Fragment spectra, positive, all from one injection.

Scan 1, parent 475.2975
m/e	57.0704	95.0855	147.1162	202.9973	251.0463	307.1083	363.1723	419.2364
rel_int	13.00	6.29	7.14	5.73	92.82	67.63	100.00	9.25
Tentatively bis(2,4-ditert-butylphenyl) hydrogen phosphate, CC(C)(C)c1ccc(OP(=O)(O)Oc2ccc(C(C)(C)C)cc2C(C)(C)C)c(C(C)(C)C)c1 (C28H43O4P, [M+H]+). Likely class: Organic phosphoric acids and derivatives. RT = 7.8 min.
Possible structures for C28H43O4P [M+H]+ (probability): 0.58 bis(2,4-ditert-butylphenyl) hydrogen phosphate, CC(C)(C)c1ccc(OP(=O)(O)Oc2ccc(C(C)(C)C)cc2C(C)(C)C)c(C(C)(C)C)c1; 0.42 other

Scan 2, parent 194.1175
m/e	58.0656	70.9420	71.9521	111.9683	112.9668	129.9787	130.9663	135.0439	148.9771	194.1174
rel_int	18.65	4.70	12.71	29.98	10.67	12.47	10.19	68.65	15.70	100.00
Precursor loses C3H9N to 135.0439. Assigned ions: 135.0439 C8H7O2+, 58.0656 C3H8N+. Tentatively (4-carboxyphenyl)methyl-trimethylazanium, C[N+](C)(C)Cc1ccc(C(=O)O)cc1 (C11H16NO2, [M]+). RT = 7.8 min

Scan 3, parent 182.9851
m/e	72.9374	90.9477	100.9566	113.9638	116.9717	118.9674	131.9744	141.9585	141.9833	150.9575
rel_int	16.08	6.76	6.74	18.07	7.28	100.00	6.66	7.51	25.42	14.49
Reads as inorganic or metal-containing ion. RT = 7.7 min

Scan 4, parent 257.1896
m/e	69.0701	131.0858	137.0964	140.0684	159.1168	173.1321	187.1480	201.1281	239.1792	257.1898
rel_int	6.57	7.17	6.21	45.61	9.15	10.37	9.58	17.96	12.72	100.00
Precursor loses H2O to 239.1792, C4H8 to 201.1281. Peaks explained: 239.1792 C18H23+, 201.1281 C14H17O+, 187.1480 C14H19+, 173.1321 C13H17+. Composition C18H25O+; not identified further. RT = 7.5 min.
Possible structures (probability): 0.23 Nandrolone, CC12CCC3C4CCC(=O)C=C4CCC3C1CCC2O as [M+H-H2O]+; 0.18 CC(=O)c1cc2c3c(c1)C(C)(C)CC3CCC2(C)C as [M+H]+; 0.08 Cc1cc2c(cc1C=CC=O)C(C)(C)CCC2(C)C as [M+H]+; 0.06 CC(=O)c1c2c(cc3c1CCC3(C)C)C(C)(C)CC2 as [M+H]+; 0.04 CC(=O)c1c2c(cc3c1C(C)(C)CC3)C(C)(C)CC2 as [M+H]+; 0.41 other

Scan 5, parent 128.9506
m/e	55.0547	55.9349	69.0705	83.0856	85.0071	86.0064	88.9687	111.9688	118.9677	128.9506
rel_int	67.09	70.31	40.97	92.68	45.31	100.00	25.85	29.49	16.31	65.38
Reads as inorganic or metal-containing ion. This scan alone may not settle the call. RT = 7.2 min

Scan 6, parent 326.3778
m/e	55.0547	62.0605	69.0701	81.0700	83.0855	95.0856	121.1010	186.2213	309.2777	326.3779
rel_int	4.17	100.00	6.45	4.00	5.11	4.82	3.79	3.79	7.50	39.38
Composition C22H48N+; not identified further. This scan alone may not settle the call. Some main peaks are unassigned, so the spectrum may be mixed. RT = 7.4 min

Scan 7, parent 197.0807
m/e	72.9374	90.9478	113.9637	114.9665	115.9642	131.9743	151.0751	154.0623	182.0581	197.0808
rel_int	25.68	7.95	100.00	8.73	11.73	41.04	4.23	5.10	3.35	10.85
Likely formula C10H12O4 ([M+H]+, ion C10H13O4+). Some main peaks are unassigned, so the spectrum may be mixed. RT = 7.7 min

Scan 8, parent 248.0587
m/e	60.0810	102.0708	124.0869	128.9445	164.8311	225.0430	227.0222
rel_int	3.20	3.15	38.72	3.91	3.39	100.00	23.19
Reads as siloxane background ion. RT = 7.6 min

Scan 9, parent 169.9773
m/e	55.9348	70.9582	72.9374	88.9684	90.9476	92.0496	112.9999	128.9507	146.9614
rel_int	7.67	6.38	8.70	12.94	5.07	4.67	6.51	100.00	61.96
Reads as inorganic or metal-containing ion. RT = 7.6 min

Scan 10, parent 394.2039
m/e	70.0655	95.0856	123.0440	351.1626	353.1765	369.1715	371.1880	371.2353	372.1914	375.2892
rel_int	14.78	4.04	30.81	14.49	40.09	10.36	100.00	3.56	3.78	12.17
By mass alone: 123.0440 C7H7O2+, 70.0655 C4H8N+. RT = 7.2 min

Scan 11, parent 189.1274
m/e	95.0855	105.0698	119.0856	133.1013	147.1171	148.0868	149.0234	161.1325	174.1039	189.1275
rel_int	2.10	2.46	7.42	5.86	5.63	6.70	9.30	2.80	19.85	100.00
Precursor loses CO to 161.1325, C2H2O to 147.1171. Assigned ions: 147.1171 C11H15+, 133.1013 C10H13+, 119.0856 C9H11+. Best ion formula, uncertain: C13H17O+. RT = 7.8 min

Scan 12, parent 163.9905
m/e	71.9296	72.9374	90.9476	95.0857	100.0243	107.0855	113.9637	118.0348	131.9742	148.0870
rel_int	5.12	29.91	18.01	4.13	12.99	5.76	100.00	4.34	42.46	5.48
Reads as inorganic or metal-containing ion. RT = 7.6 min

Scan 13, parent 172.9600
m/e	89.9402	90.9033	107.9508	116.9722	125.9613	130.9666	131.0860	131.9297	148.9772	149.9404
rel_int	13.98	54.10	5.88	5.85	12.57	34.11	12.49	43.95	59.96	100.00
Reads as inorganic or metal-containing ion. RT = 7.4 min

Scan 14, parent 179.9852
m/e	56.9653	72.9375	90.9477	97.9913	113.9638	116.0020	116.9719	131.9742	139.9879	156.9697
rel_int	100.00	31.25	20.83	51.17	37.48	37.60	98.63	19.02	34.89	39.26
Reads as inorganic or metal-containing ion. RT = 7.2 min

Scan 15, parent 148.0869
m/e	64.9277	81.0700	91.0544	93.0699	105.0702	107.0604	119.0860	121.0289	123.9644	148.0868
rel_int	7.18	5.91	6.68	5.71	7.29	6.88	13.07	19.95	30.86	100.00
Main product ions: 107.0604 C6H7N2+, 93.0699 C7H9+, 91.0544 C7H7+, 81.0700 C6H9+. Best ion formula, uncertain: C8H10N3+. RT = 7.4 min

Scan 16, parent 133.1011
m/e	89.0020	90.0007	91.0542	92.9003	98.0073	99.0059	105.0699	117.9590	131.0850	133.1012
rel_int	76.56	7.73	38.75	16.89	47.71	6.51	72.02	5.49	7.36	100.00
Precursor loses C2H4 to 105.0699, C3H6 to 91.0542. Fragment formulas: 105.0699 C8H9+, 91.0542 C7H7+. Composition C10H13+; not identified further. RT = 7.7 min

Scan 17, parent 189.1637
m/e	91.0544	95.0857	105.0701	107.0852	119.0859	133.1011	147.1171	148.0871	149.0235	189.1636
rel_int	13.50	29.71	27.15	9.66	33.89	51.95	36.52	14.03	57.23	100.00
Precursor loses C3H6 to 147.1171, C4H8 to 133.1011. Fragments: 147.1171 C11H15+, 133.1011 C10H13+. Composition C14H21+; not identified further. RT = 7.5 min

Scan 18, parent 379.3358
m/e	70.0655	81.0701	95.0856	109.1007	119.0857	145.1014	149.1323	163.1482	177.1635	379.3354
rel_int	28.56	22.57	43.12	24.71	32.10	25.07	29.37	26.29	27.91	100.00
By mass alone: 149.1323 C11H17+, 119.0857 C9H11+, 95.0856 C7H11+. RT = 7.3 min

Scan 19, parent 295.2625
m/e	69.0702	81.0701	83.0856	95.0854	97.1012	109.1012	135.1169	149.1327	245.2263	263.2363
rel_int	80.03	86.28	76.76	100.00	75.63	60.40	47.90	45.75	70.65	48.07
Precursor loses CH4O to 263.2363. Fragment formulas: 245.2263 C18H29+, 97.1012 C7H13+, 95.0854 C7H11+, 83.0856 C6H11+, 81.0701 C6H9+, 69.0702 C5H9+. A weak lead: FA 18:1;O methyl ester, C19H36O3, [M+H-H2O]+. RT = 7.5 min

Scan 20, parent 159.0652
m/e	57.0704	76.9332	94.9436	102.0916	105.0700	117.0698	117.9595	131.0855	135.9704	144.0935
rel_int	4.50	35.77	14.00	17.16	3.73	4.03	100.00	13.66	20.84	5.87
Reads as inorganic or metal-containing ion. This scan alone may not settle the call. RT = 7.3 min

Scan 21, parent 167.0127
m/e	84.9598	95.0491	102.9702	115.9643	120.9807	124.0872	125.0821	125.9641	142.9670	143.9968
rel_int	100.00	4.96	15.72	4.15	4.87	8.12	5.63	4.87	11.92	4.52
Reads as inorganic or metal-containing ion. RT = 7.3 min

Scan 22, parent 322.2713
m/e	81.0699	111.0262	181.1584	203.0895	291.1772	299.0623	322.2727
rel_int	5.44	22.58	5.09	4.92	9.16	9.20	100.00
Composition C18H37NNaO2+; not identified further. This ion alone may not settle the call. RT = 7.3 min

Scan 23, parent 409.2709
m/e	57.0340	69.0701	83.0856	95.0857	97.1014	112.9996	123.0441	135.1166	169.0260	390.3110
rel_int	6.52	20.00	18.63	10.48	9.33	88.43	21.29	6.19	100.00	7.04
Peaks explained: 169.0260 C4H10O5P+, 123.0441 C7H7O2+, 112.9996 CH6O4P+, 95.0857 C7H11+, 83.0856 C6H11+, 69.0701 C5H9+. Likely formula C20H41O6P ([M+H]+, ion C20H42O6P+). RT = 7.5 min.
Possible structures for C20H41O6P [M+H]+ (probability): 0.19 CCCCCCCCCCCCCCCC1OCC(COP(=O)(O)OC)O1 (in silico); 0.81 other

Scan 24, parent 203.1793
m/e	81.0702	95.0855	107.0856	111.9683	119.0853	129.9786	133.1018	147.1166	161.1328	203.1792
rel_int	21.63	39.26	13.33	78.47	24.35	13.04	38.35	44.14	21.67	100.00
Precursor loses C3H6 to 161.1328, C4H8 to 147.1166. Fragments: 147.1166 C11H15+, 95.0855 C7H11+. Composition C15H23+; not identified further. RT = 7.6 min

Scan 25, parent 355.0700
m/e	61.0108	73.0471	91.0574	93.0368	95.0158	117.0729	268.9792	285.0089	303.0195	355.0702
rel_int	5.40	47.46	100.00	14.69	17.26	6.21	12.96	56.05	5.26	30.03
Reads as siloxane background ion. RT = 7.6 min

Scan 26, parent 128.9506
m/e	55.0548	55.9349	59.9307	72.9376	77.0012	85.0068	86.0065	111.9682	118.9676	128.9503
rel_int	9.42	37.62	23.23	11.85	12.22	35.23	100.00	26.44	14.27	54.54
Reads as inorganic or metal-containing ion. This scan alone may not settle the call. RT = 7.7 min

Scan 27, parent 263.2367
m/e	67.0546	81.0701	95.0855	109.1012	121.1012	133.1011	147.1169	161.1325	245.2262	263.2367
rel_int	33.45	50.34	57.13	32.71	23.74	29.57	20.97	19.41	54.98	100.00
Precursor loses H2O to 245.2262. Main product ions: 245.2262 C18H29+, 95.0855 C7H11+, 81.0701 C6H9+. Composition C18H31O+; not identified further. Likely class: Fatty Acyls. RT = 7.7 min

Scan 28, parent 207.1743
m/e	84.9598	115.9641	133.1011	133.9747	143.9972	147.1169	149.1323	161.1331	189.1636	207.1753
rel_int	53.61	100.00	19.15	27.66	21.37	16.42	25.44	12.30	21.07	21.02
Precursor loses H2O to 189.1636, C2H6O to 161.1331. Peaks explained: 189.1636 C14H21+, 149.1323 C11H17+, 147.1169 C11H15+, 133.1011 C10H13+. Composition C14H23O+; not identified further. Some main peaks are unassigned, so the spectrum may be mixed. RT = 7.7 min

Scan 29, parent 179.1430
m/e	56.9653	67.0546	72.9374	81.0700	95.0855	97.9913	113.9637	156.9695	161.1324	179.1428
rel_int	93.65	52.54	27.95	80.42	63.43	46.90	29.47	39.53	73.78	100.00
Precursor loses H2O to 161.1324. Peaks explained: 161.1324 C12H17+, 95.0855 C7H11+, 81.0700 C6H9+, 67.0546 C5H7+. Likely formula C12H18O ([M+H]+, ion C12H19O+). RT = 7.2 min.
Possible structures for C12H18O [M+H]+ (probability): 0.34 2-cyclohexylidenecyclohexan-1-one, O=C1CCCCC1=C1CCCCC1; 0.05 dodeca-2,4,6-trienal, CCCCCC=CC=CC=CC=O; 0.61 other

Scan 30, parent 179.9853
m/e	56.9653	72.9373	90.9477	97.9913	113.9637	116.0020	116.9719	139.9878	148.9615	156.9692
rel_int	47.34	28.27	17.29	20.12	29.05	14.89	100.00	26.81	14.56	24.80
Reads as inorganic or metal-containing ion. RT = 7.8 min

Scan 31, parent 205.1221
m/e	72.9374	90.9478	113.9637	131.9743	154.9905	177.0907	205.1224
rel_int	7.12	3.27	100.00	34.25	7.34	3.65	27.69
Reads as inorganic or metal-containing ion. RT = 7.6 min

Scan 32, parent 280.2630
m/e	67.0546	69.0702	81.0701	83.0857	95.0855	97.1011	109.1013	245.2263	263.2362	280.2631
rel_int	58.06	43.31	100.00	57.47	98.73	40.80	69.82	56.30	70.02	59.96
Precursor loses NH3 to 263.2362, H2O + NH3 to 245.2263. Fragment formulas: 263.2362 C18H31O+, 109.1013 C8H13+, 95.0855 C7H11+, 81.0701 C6H9+. A weak lead: FA 18:2 amide, C18H33NO, [M+H]+. RT = 7.3 min

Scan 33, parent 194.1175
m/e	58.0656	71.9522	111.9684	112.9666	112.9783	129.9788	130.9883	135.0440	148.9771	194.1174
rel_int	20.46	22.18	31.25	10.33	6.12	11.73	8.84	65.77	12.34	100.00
Precursor loses C3H9N to 135.0440. Assigned ions: 135.0440 C8H7O2+, 58.0656 C3H8N+. Tentatively (4-carboxyphenyl)methyl-trimethylazanium, C[N+](C)(C)Cc1ccc(C(=O)O)cc1 (C11H16NO2, [M]+). RT = 7.2 min

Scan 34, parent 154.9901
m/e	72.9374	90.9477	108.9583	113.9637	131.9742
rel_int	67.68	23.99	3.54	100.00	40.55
Reads as inorganic or metal-containing ion. RT = 7.3 min

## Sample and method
Species: Mus musculus
Instrument: Q Exactive
Latitude and longitude as deposited: 42.06 N, 87.67 W
Extract: methanol-water (1:1)
Strain: C57BL/6N
Method: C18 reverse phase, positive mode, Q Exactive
Material: stool
Time: pre sleep deprivation
Treatment: MV
Sleep: ad libitum
Dataset: ONR Primary - Stool
